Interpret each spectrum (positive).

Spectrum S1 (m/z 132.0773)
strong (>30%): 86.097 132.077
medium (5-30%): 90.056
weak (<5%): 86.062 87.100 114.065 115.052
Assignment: Composition C4H10N3O2+; not identified further. Observed at 0.3 min.

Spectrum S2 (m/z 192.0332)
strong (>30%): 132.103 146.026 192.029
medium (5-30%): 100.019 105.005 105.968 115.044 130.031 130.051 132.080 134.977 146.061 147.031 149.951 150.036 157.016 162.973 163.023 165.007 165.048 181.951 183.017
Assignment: Composition C6H10NO4S+; not identified further. This scan alone may not settle the call. Much of the strong signal is not assigned to this ion. Observed at 0.4 min.

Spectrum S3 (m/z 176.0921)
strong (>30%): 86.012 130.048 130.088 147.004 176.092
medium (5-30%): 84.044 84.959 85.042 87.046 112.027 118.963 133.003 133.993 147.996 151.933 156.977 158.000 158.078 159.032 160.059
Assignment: C7H14NO4+; most likely C7H13NO4 as [M+H]+. No structure assigned. Observed at 0.6 min.

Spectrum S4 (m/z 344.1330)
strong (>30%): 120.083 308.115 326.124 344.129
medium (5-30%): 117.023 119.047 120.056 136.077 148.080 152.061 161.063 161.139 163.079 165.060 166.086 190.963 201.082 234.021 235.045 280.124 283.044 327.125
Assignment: Losses from the precursor: H2O to 326.124. Low-mass fragments fit 161.139 C6H17N4O+, 120.056 C6H6N3+. Observed at 0.7 min.

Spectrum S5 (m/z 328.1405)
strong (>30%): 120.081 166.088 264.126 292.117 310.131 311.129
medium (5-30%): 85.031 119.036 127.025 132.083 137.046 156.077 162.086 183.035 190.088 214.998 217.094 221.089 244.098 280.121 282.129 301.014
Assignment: Ion formula probably C15H22NO7+. Observed at 0.7 min.

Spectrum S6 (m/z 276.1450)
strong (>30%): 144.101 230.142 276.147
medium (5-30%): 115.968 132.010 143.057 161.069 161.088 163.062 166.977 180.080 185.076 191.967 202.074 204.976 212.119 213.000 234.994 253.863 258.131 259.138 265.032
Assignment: Ion formula probably C12H22NO6+. This spectrum alone may not be enough to confirm it. Observed at 0.8 min.

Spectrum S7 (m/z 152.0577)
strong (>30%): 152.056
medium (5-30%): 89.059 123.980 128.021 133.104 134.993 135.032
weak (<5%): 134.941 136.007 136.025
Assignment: Composition C5H6N5O+; not identified further. This scan alone may not settle the call. Observed at 0.8 min.

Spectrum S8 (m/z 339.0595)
strong (>30%): 97.028 [C5H5O2+] 227.066 [C9H11N2O5+] 337.109
medium (5-30%): 84.087 110.065 112.998 [C3HN2O3+] 136.077 [C8H10NO+] 137.047 139.059 152.041 167.046 169.014 [C7H5O5+] 173.129 177.197 212.801 220.029 220.068 227.034 [C9H10NO4P+•] 260.886 295.980 315.010 337.311
Assignment: Ion formula probably C10H16N2O9P+. Observed at 0.9 min.
Chance of each structure for C10H15N2O9P [M+H]+: Cc1cn(C2OC(COP(=O)(O)O)C(O)C2O)c(=O)nc1O (0.15); O=c1ccn(C2OC(COCP(=O)(O)O)C(O)C2O)c(=O)[nH]1 (0.12); COP(=O)(O)OCC1OC(n2ccc(=O)[nH]c2=O)C(O)C1O (0.11); Cc1cc(=O)[nH]c(=O)n1C1OC(COP(=O)(O)O)C(O)C1O (0.07); none of these (0.55)

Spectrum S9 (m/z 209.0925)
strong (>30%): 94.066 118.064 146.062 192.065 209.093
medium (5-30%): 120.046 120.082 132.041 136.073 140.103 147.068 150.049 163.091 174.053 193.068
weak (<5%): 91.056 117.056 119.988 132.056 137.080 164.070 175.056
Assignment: Composition C10H13N2O3+; not identified further. This scan alone may not settle the call. Observed at 1.1 min.

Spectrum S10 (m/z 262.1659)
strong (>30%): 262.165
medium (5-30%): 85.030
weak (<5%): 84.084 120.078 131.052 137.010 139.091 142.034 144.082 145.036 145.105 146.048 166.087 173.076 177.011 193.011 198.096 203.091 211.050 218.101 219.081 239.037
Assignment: Composition C12H24NO5+; not identified further. This scan alone may not settle the call. Observed at 1.1 min.

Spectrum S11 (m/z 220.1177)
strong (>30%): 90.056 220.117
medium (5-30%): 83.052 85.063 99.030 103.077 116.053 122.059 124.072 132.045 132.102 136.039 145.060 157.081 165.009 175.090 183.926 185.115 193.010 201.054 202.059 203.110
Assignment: Low-mass fragments fit 145.060 C5H9N2O3+, 132.102 C6H14NO2+, 90.056 C3H8NO2+. Observed at 1.1 min.

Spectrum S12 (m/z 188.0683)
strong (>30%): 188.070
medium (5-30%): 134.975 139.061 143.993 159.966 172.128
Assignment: Composition C9H11NNaO2+; not identified further. This ion alone may not settle the call. Observed at 1.1 min.

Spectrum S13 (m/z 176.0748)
strong (>30%): 176.075 [precursor]
medium (5-30%): 87.026 [C4H7S+ (loss of C3H7NO2)] 130.067 159.048 [C7H11O2S+ (loss of NH3)]
weak (<5%): 83.021 106.992 130.965 131.065 132.062 133.014 136.006 139.059 141.955 144.067 159.013 160.051 160.972 161.041 165.006 171.019
Assignment: Ion formula probably C7H14NO2S+. Observed at 1.6 min.

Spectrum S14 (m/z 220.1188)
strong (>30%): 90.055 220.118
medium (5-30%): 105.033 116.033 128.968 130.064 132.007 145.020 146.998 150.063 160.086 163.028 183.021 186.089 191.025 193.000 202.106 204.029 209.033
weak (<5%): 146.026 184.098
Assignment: [M+H]+ of C9H17NO5; a weak lead is pantothenic acid, CC(C)(CO)C(O)C(=O)NCCC(=O)O or something close to it. Observed at 1.6 min.

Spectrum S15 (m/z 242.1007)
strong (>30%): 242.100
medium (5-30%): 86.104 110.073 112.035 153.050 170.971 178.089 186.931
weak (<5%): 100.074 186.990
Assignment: Ion formula probably C9H17NNaO5+. Observed at 1.8 min.

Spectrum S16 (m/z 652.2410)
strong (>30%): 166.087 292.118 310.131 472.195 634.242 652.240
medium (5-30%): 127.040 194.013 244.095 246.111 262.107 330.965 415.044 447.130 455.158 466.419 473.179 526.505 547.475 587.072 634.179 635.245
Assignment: Low-mass fragments fit 127.040 C6H7O3+. Observed at 2.0 min.

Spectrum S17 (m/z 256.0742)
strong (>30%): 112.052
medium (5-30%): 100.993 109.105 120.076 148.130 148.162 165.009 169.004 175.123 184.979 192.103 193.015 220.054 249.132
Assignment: Tentative formulas, best first: C11H15NO4P+ (score 0.11, explains 30%). Observed at 2.1 min.

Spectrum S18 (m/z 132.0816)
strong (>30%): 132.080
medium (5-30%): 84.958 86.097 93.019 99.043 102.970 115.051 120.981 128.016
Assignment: Ion formula probably C9H10N+. This scan alone may not settle the call. Observed at 2.2 min.

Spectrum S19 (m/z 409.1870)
strong (>30%): 188.071 [C11H10NO2+] 189.074 205.099
medium (5-30%): 136.079 146.060 [C9H8NO+] 206.105 207.869 215.022 235.103 243.920 253.171 [C17H21N2+] 273.954 279.981 285.201 286.986 325.951 337.210 339.225 356.079 389.182 403.485 407.362
Assignment: Tentatively Tryptophan, NC(Cc1c[nH]c2ccccc12)C(=O)O (C11H12N2O2, [2M+H]+). This ion alone may not settle the call. Observed at 2.2 min.

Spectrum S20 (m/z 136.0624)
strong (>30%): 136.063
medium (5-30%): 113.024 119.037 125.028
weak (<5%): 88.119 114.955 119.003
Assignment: Ion formula probably C5H6N5+. Observed at 2.6 min.

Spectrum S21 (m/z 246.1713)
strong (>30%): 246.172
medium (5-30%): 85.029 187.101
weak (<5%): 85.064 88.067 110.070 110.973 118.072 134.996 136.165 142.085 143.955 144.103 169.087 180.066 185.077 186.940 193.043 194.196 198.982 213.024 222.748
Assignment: Ion formula probably C12H24NO4+. Observed at 2.7 min.

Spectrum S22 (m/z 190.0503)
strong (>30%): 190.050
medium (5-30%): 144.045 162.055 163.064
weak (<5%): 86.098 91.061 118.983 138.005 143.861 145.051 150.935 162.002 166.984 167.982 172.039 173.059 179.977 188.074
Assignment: C10H8NO3+; most likely C10H7NO3 as [M+H]+. No structure assigned. Observed at 2.8 min.

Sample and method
Organism or sample type: Mus musculus
Instrument: maXis
Material: placenta
Treatment: Streptococcus with PIC
Study: CalTech murine model autism study
